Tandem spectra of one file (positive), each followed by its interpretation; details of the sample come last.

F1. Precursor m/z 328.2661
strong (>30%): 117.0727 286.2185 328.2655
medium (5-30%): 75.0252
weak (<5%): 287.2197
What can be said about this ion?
Formula candidates: C19H38NOS+ (score 0.30, explains 71%). Neutral losses: C3H6 to 286.2185. Eluted at 6.2 min.

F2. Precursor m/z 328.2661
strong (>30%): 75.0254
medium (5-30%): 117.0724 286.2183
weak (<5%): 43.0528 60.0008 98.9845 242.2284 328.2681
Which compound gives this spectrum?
Formula candidates: C19H38NOS+ (score 0.22, explains 62%). Neutral losses: C3H6 to 286.2183. Eluted at 6.2 min.

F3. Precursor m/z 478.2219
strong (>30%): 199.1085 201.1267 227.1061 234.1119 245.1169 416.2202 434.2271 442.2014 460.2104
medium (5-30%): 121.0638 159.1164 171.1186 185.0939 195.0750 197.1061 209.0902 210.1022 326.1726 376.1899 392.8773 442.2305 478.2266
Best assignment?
Ion C28H32NO6+, likely [M+H]+ of C28H31NO6; structure open. Eluted at 6.2 min.
Peaks:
478.2266 = precursor
460.2104 = C28H30NO5+ loss of H2O
442.2014 = C28H28NO4+ loss of 2 H2O
416.2202 = C27H30NO3+ loss of CH2O3
376.1899 = C24H26NO3+
245.1169 = C15H17O3+
234.1119 = C13H16NO3+
227.1061 = C15H15O2+
210.1022 = C15H14O+•
201.1267 = C14H17O+
159.1164 = C12H15+
121.0638 = C8H9O+

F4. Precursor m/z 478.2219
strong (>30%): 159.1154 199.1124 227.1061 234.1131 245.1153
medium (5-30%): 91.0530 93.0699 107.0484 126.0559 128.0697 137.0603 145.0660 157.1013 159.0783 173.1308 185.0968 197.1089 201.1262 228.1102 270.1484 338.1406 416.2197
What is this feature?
Tentative composition C28H32NO6+. Eluted at 6.2 min.
Peaks:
416.2197 = C27H30NO3+ loss of CH2O3
270.1484 = C17H20NO2+
245.1153 = C15H17O3+
234.1131 = C13H16NO3+
227.1061 = C15H15O2+
201.1262 = C14H17O+
199.1124 = C14H15O+
185.0968 = C13H13O+
157.1013 = C12H13+
137.0603 = C8H9O2+
128.0697 = C6H10NO2+
107.0484 = C7H7O+
93.0699 = C7H9+

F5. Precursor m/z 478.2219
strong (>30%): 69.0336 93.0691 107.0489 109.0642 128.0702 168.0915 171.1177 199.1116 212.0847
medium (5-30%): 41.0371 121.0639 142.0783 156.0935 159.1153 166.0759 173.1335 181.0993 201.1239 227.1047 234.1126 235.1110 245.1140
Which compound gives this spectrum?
Tentative composition C28H32NO6+. This scan alone may not settle the call. Eluted at 6.2 min.
Peaks:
235.1110 = C17H15O+
234.1126 = C13H16NO3+
199.1116 = C14H15O+
171.1177 = C13H15+
156.0935 = C12H12+•
142.0783 = C11H10+•
128.0702 = C6H10NO2+
121.0639 = C8H9O+
109.0642 = C7H9O+
107.0489 = C7H7O+
93.0691 = C7H9+
69.0336 = C4H5O+

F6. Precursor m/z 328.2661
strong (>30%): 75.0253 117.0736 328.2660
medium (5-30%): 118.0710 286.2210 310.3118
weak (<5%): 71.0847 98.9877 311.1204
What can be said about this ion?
Formula candidates: C19H38NOS+ (score 0.24, explains 72%). Neutral losses: C3H6 to 286.2210. Fragments with one fitting formula: 71.0847 C5H11+. Eluted at 6.2 min.

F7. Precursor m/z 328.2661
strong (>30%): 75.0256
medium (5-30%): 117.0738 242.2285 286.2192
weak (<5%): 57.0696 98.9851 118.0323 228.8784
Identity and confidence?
Formula candidates: C19H38NOS+ (score 0.35, explains 70%). Neutral losses: C3H6 to 286.2192. Eluted at 6.2 min.

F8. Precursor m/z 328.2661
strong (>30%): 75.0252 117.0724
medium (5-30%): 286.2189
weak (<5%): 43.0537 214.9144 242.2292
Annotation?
Formula candidates: C19H38NOS+ (score 0.30, explains 76%). Neutral losses: C3H6 to 286.2189. Eluted at 6.3 min.

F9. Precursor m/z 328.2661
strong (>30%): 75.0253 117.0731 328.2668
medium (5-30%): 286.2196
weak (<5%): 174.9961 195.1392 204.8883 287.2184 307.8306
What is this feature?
Formula candidates: C19H38NOS+ (score 0.20, explains 73%). Neutral losses: C3H6 to 286.2196. Eluted at 6.3 min.

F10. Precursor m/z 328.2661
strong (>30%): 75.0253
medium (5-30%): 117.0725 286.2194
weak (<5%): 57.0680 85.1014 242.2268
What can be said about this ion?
Formula candidates: C19H38NOS+ (score 0.29, explains 79%). Neutral losses: C3H6 to 286.2194. Eluted at 6.3 min.

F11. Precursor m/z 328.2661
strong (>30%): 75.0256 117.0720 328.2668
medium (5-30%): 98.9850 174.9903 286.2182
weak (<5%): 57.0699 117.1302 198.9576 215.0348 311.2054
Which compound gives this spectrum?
Formula candidates: C19H38NOS+ (score 0.26, explains 64%). Neutral losses: C3H6 to 286.2182. Eluted at 6.3 min.

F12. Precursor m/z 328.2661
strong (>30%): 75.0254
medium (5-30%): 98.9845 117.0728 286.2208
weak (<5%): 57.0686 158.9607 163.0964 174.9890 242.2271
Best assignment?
Formula candidates: C19H38NOS+ (score 0.22, explains 58%). Neutral losses: C3H6 to 286.2208. Eluted at 6.3 min.

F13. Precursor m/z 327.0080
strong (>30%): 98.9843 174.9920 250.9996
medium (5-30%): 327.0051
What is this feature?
Tentative composition C9H19Cl3O4P+. Eluted at 6.3 min.

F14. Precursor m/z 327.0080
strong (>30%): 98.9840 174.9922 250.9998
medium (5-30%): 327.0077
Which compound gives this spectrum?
Tentative composition C9H19Cl3O4P+. Eluted at 6.4 min.
Ranked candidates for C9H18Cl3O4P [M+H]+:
Tris(2-chloropropyl) phosphate, CC(Cl)COP(=O)(OCC(C)Cl)OCC(C)Cl (39%)
Tris(1-chloro-2-propyl)phosphate, CC(CCl)OP(=O)(OC(C)CCl)OC(C)CCl (17%)
bis(1-chloropropan-2-yl) 2-chloropropyl phosphate, CC(Cl)COP(=O)(OC(C)CCl)OC(C)CCl (6%)
1-chloropropan-2-yl bis(2-chloropropyl) phosphate, CC(Cl)COP(=O)(OCC(C)Cl)OC(C)CCl (4%)
Tris(3-chloropropyl) phosphate, O=P(OCCCCl)(OCCCCl)OCCCCl (4%)
none of these (30%)

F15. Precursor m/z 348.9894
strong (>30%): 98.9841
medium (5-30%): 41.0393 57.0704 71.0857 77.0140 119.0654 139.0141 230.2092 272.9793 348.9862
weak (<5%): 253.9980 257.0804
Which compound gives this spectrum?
Tentatively Tris(1-chloro-2-propyl)phosphate, CC(CCl)OP(=O)(OC(C)CCl)OC(C)CCl (C9H18Cl3O4P, [M+Na]+). This scan alone may not settle the call. Eluted at 6.4 min.
Ranked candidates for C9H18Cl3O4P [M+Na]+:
Tris(1-chloro-2-propyl)phosphate, CC(CCl)OP(=O)(OC(C)CCl)OC(C)CCl (67%)
none of these (33%)
Peaks:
348.9862 = precursor
71.0857 = C5H11+
57.0704 = C4H9+
41.0393 = C3H5+

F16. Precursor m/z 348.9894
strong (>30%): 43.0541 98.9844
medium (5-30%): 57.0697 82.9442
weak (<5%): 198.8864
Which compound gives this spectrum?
Tentative composition C9H18Cl3NaO4P+. Eluted at 6.4 min.

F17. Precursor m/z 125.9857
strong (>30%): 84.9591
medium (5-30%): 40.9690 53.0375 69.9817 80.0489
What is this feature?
Probably not a sample metabolite as such: calcium adduct ion, CaC3H4NO2+. Eluted at 6.4 min.

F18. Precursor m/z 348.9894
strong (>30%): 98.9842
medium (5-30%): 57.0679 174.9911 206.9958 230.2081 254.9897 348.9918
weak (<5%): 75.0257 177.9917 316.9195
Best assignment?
Tentative composition C9H18Cl3NaO4P+. Eluted at 6.4 min.

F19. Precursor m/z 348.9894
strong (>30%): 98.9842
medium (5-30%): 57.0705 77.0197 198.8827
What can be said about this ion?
Tentative composition C9H18Cl3NaO4P+. Eluted at 6.4 min.

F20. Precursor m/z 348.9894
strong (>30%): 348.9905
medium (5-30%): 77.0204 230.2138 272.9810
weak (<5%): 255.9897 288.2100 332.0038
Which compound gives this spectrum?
Tentative composition C9H18Cl3NaO4P+. This scan alone may not settle the call. Eluted at 6.5 min.

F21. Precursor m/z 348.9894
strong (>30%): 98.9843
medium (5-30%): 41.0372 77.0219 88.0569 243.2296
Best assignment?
Tentative composition C9H18Cl3NaO4P+. This scan alone may not settle the call. Eluted at 6.5 min.

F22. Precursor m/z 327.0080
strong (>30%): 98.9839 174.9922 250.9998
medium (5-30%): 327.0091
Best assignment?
Tentative composition C9H19Cl3O4P+. Eluted at 6.5 min.

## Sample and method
Source: Penicillium atrosanguineum
MS platform: 6545 Q-TOF LC/MS
Preparation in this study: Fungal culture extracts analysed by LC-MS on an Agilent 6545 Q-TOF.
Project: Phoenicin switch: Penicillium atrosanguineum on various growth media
Keywords: Penicillium, atrosanguineum, carbon-sources
